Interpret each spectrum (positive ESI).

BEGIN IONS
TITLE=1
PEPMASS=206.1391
84.045 10 C4H6NO+
85.029 11 C4H5O2+
86.060 12 C4H8NO+
88.076 31 C4H10NO+
98.060 24 C5H8NO+
99.044 12 C5H7O2+
100.076 18 C5H10NO+
111.044 13 C6H7O2+ (loss of C3H13NO2)
112.076 18 C6H10NO+ (loss of C3H10O3)
113.060 11 C6H9O2+ (loss of C3H11NO2)
116.071 14 C5H10NO2+ (loss of C4H10O2)
118.086 11 C5H12NO2+ (loss of C4H8O2)
128.071 21 C6H10NO2+ (loss of C3H10O2)
132.102 21 C6H14NO2+ (loss of C3H6O2)
142.086 10 C7H12NO2+ (loss of C2H8O2)
145.089 14
146.096 19
156.102 12 C8H14NO2+ (loss of CH6O2)
160.112 43
162.092 10
170.081 11
174.090 12
174.113 43 C8H16NO3+ (loss of CH4O)
178.122 14
188.107 100
188.127 13 C9H18NO3+ (loss of H2O)
188.142 27
191.094 11
END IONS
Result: Composition C9H20NO4+; not identified further. Confidence 0.95. Observed at 42 s.

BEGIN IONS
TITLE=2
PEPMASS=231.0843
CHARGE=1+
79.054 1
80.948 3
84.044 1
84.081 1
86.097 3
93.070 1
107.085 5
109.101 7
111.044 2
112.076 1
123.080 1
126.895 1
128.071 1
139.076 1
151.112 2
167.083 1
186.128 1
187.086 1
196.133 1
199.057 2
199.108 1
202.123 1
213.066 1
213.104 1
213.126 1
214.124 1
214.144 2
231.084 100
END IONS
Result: Neutral losses: CH4O to 199.057. By mass alone: 128.071 C6H10NO2+, 112.076 C6H10NO+, 107.085 C8H11+, 93.070 C7H9+, 84.081 C5H10N+, 84.044 C4H6NO+, 79.054 C6H7+. Commonly read as 84.081 (lysine or pipecolate immonium), 84.044 (glutamate or glutamine fragment), though other structures fit. Observed at 45 s.

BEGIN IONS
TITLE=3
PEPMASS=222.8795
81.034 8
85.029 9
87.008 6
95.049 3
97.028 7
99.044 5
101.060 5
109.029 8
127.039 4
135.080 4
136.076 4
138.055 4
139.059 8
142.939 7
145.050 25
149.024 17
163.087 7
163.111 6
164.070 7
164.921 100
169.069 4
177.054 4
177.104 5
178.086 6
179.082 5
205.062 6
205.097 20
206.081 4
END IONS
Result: Not annotated. Observed at 47 s.

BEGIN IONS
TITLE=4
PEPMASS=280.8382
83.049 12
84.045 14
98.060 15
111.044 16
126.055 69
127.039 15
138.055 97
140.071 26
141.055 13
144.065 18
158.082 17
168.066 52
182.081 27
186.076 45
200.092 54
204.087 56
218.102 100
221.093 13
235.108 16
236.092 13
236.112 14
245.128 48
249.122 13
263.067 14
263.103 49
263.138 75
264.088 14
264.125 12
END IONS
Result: Reads as inorganic or metal-containing ion. A better scan would help confirm this. Confidence 0.78. Observed at 48 s.

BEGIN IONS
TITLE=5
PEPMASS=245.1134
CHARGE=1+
97.028 1 C5H5O2+
110.060 1
111.044 1
126.055 1
137.071 2 C7H9N2O+
138.055 1 C7H8NO2+
144.065 1
150.079 1
151.086 1 C8H11N2O+ (loss of C2H6O4)
163.086 1
168.065 1
170.082 1 C8H12NO3+ (*C1=C(OC)C(=N)CC(O)(CO)C1)
184.085 1
185.092 1 C8H13N2O3+ (*NC1=C(OC)C(=N)CC(O)(CO)C1)
186.100 21
195.121 1
197.092 1 C9H13N2O3+ (loss of CH4O2)
199.108 2 C9H15N2O3+ (loss of CH2O2)
203.102 1
209.092 5 C10H13N2O3+ (loss of 2 H2O)
227.101 2
230.090 14 C9H14N2O5+•
245.113 100 C10H17N2O5+ (precursor)
END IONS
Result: [M+H]+ of C10H16N2O5, probably Palythine, COC1=C(NCC(=O)O)CC(O)(CO)CC1=N. Confidence 0.78. Observed at 48 s.
Structure candidates for C10H16N2O5 [M+H]+, most likely first: Palythine, COC1=C(NCC(=O)O)CC(O)(CO)CC1=N: 0.78 | not listed: 0.22

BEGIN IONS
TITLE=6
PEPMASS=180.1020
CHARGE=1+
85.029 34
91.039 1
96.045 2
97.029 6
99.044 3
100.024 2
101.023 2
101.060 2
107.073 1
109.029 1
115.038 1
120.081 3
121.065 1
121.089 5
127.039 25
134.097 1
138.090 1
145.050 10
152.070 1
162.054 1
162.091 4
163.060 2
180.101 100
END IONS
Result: Neutral losses: H2O to 162.091. By mass alone: 120.081 C8H10N+, 101.060 C5H9O2+, 99.044 C5H7O2+, 97.029 C5H5O2+, 96.045 C5H6NO+, 85.029 C4H5O2+. Observed at 49 s.

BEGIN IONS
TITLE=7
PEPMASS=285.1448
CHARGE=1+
81.070 1 C6H9+
107.086 1 C8H11+
109.065 1 C7H9O+
111.044 1 C6H7O2+
135.081 1 C9H11O+
138.055 1 C7H8NO2+
138.091 1 C8H12NO+
161.096 1 C11H13O+
164.920 2
181.097 1 C9H13N2O2+
195.112 1 C10H15N2O2+ (loss of C3H6O3)
197.092 11 C9H13N2O3+ (loss of C4H8O2)
200.063 1
224.115 5 C11H16N2O3+•
225.125 5
226.129 3
239.103 9 C11H15N2O4+ (loss of C2H6O)
239.139 6 C12H19N2O3+ (loss of CH2O2)
241.081 1 C10H13N2O5+ (loss of C3H8)
245.113 2 C10H17N2O5+ (loss of C3H4)
249.121 1
252.111 8 C12H16N2O4+•
253.118 1 C12H17N2O4+ (loss of CH4O)
267.095 1
267.136 2
268.119 1
270.121 15 C12H18N2O5+•
285.145 100 C13H21N2O5+ (precursor)
END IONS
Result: [M+H]+ of C13H20N2O5, probably Palythene, CC=CNC1=C(OC)C(=NCC(=O)O)CC(O)(CO)C1. Confidence 0.74. Observed at 50 s.
Structure candidates for C13H20N2O5 [M+H]+, most likely first: Palythene, CC=CNC1=C(OC)C(=NCC(=O)O)CC(O)(CO)C1: 0.74 | not listed: 0.26

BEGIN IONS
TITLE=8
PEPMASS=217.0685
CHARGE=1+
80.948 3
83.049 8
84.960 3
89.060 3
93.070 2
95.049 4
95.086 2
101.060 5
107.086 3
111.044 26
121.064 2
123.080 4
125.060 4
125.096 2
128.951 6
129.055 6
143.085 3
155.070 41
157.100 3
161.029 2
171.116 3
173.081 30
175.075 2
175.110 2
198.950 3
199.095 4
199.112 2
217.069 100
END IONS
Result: C7H14NaO6+; most likely C7H14O6 as [M+Na]+. No structure assigned. Observed at 52 s.

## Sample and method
Source given for the study: Ocean Environmental Samples
Acquired on: Q Exactive
Study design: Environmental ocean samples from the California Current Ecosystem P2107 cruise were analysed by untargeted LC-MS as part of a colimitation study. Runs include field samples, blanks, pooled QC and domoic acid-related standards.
Method: Q Exactive
Dataset: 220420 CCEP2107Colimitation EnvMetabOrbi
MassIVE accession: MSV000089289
